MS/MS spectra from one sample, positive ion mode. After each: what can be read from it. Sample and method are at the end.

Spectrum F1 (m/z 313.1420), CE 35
mz=91.0545; int=100; annotation=C7H7+ | mz=148.1126; int=2 | mz=149.0228; int=48; annotation=C8H5O3+ loss of C11H16O | mz=158.0153; int=3 | mz=176.0251; int=5 | mz=176.1074; int=3 | mz=193.1333; int=5 | mz=239.1393; int=2
Call: [M+H]+ of C19H20O4; probably Benzyl butyl phthalate, CCCCOC(=O)c1ccccc1C(=O)OCc1ccccc1 or a near isomer. Class: Benzene and substituted derivatives. RT 1275 s.
Candidates for C19H20O4 [M+H]+, with the chance of each: Benzyl butyl phthalate, CCCCOC(=O)c1ccccc1C(=O)OCc1ccccc1: 0.86 | other: 0.14

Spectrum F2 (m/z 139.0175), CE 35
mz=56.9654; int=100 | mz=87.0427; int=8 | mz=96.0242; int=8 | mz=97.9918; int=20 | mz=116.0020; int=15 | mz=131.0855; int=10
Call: Probably not a sample metabolite as such: calcium adduct ion, CaC4H7N2O+. A better scan would help confirm this. RT 1279 s.

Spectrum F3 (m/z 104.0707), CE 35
mz=57.0341; int=17; annotation=C3H5O+ loss of CH5NO | mz=58.0658; int=27; annotation=C3H8N+ loss of CH2O2 | mz=86.0603; int=100; annotation=C4H8NO+ loss of H2O | mz=91.0692; int=5 | mz=104.0708; int=86; annotation=C4H10NO2+ (precursor)
Call: Tentatively 3-aminoisobutanoic acid, CC(CN)C(=O)O (C4H9NO2, [M+H]+). RT 1282 s.
Candidates for C4H9NO2 [M+H]+, with the chance of each: 3-aminoisobutanoic acid, CC(CN)C(=O)O: 0.62 | other: 0.38

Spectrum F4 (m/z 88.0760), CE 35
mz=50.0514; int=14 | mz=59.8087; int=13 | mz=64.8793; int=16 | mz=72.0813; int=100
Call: Ion formula C4H10NO+; adduct and structure open. A better scan would help confirm this. RT 1286 s.

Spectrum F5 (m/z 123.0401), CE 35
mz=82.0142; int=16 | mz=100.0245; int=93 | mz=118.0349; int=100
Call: Probably not a sample metabolite as such: magnesium adduct ion, MgC4H7N2O+. RT 1286 s.

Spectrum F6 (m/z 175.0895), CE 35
mz=82.8920; int=4 | mz=88.0218; int=84; annotation=C3H6NS+ loss of C4H9NO | mz=128.0365; int=5 | mz=130.0319; int=100; annotation=C5H8NOS+ loss of C2H7N | mz=175.0901; int=9; annotation=C7H15N2OS+ (precursor)
Call: Ion C7H15N2OS+, likely [M+H]+ of C7H14N2OS; structure open. RT 1286 s.
Candidates for C7H14N2OS [M+H]+, with the chance of each: N,N-dimethylmorpholine-4-carbothioamide, CN(C)C(=S)N1CCOCC1: 0.37 | 1,1,3-trimethyl-3-(2-oxopropyl)thiourea, CC(=O)CN(C)C(=S)N(C)C: 0.06 | other: 0.57

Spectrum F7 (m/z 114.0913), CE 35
mz=52.8966; int=18 | mz=56.7081; int=22 | mz=70.0657; int=100; annotation=C4H8N+ loss of C2H4O | mz=88.0759; int=40; annotation=C4H10NO+ loss of C2H2 | mz=100.1426; int=21 | mz=112.5451; int=20
Call: Ion C6H12NO+, likely [M+H]+ of C6H11NO; structure open. RT 1289 s.
Candidates for C6H11NO [M+H]+, with the chance of each: 2,4,5-trimethyl-2,5-dihydro-1,3-oxazole, CC1=NC(C)OC1C: 0.28 | other: 0.72

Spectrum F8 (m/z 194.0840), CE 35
mz=71.0733; int=4 | mz=72.0813; int=55; annotation=C4H10N+ loss of C3H6O3S | mz=123.0109; int=25; annotation=C3H7O3S+ loss of C4H9N | mz=135.0440; int=5 | mz=141.0214; int=5 | mz=147.0802; int=8 | mz=194.0842; int=100; annotation=C7H16NO3S+ (precursor)
Call: Ion formula probably C7H16NO3S+. RT 1290 s.

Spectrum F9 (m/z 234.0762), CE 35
mz=112.0732; int=16; annotation=C4H11NNaO+ loss of C3H6O3S | mz=144.9927; int=100; annotation=C3H6NaO3S+ loss of C4H11NO | mz=155.0690; int=3 | mz=163.0027; int=5; annotation=C3H8NaO4S+ loss of C4H9N | mz=173.0807; int=10 | mz=177.2265; int=2 | mz=217.1063; int=10 | mz=234.0761; int=36; annotation=C7H17NNaO4S+ (precursor)
Call: Tentatively C[N+](C)(CCO)CCCS(=O)(=O)[O-] (C7H17NO4S, [M+Na]+). RT 1292 s.
Candidates for C7H17NO4S [M+Na]+, with the chance of each: C[N+](C)(CCO)CCCS(=O)(=O)[O-]: 0.59 | other: 0.41

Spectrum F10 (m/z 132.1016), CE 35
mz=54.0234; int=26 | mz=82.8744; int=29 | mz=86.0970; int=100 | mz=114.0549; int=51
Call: Ion C6H14NO2+, likely [M+H]+ of C6H13NO2; structure open. The spectrum may be mixed. RT 1296 s.

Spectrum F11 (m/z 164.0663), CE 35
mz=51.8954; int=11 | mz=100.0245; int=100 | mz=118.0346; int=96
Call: Probably not a sample metabolite as such: magnesium adduct ion, MgC6H10N3O+. A better scan would help confirm this. RT 1299 s.

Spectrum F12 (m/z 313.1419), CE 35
mz=91.0545; int=100; annotation=C7H7+ | mz=91.0764; int=3 | mz=149.0229; int=45; annotation=C8H5O3+ loss of C11H16O | mz=158.0147; int=3 | mz=167.0343; int=2 | mz=176.0259; int=2 | mz=193.1336; int=8
Call: [M+H]+ of C19H20O4; probably Benzyl butyl phthalate, CCCCOC(=O)c1ccccc1C(=O)OCc1ccccc1 or a near isomer. Class: Benzene and substituted derivatives. RT 1300 s.
Candidates for C19H20O4 [M+H]+, with the chance of each: Benzyl butyl phthalate, CCCCOC(=O)c1ccccc1C(=O)OCc1ccccc1: 0.86 | other: 0.14

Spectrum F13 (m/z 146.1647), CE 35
mz=58.0657; int=7; annotation=C3H8N+ loss of C4H12N2 | mz=72.0813; int=100; annotation=C4H10N+ loss of C3H10N2 | mz=100.0759; int=9 | mz=112.1124; int=32 | mz=129.1388; int=29; annotation=C7H17N2+ loss of NH3 | mz=146.1647; int=18; annotation=C7H20N3+ (precursor)
Call: [M+H]+ of C7H19N3; probably spermidine, NCCCCNCCCN or a near isomer. RT 1300 s.
Candidates for C7H19N3 [M+H]+, with the chance of each: spermidine, NCCCCNCCCN: 0.39 | other: 0.61

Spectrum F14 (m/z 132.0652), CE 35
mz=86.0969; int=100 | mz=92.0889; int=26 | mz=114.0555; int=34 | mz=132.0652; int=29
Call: Ion formula probably C5H10NO3+. Some main peaks are unassigned, so the spectrum may be mixed. The spectrum may be mixed. RT 1303 s.

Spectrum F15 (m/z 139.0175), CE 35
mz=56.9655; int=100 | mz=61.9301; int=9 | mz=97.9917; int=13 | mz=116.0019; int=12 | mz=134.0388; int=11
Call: Probably not a sample metabolite as such: calcium adduct ion, CaC4H7N2O+. A better scan would help confirm this. RT 1303 s.

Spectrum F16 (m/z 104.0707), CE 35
mz=57.0341; int=23; annotation=C3H5O+ loss of CH5NO | mz=58.0657; int=34; annotation=C3H8N+ loss of CH2O2 | mz=63.9721; int=5 | mz=66.9418; int=5 | mz=80.0752; int=6 | mz=86.0604; int=94; annotation=C4H8NO+ loss of H2O | mz=96.8899; int=7 | mz=104.0707; int=100; annotation=C4H10NO2+ (precursor)
Call: Tentatively 3-aminoisobutanoic acid, CC(CN)C(=O)O (C4H9NO2, [M+H]+). RT 1306 s.
Candidates for C4H9NO2 [M+H]+, with the chance of each: 3-aminoisobutanoic acid, CC(CN)C(=O)O: 0.62 | other: 0.38

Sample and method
Species: Mus musculus
Instrument: Thermo Q Exactive Orbitrap
Time: embryonic day 12
Health: normal pregnancy (euglycemic)
Material: fetal brain
Genotype: wild type dam
Treatment: 13C-glucose infusion of dam for 3 hours
This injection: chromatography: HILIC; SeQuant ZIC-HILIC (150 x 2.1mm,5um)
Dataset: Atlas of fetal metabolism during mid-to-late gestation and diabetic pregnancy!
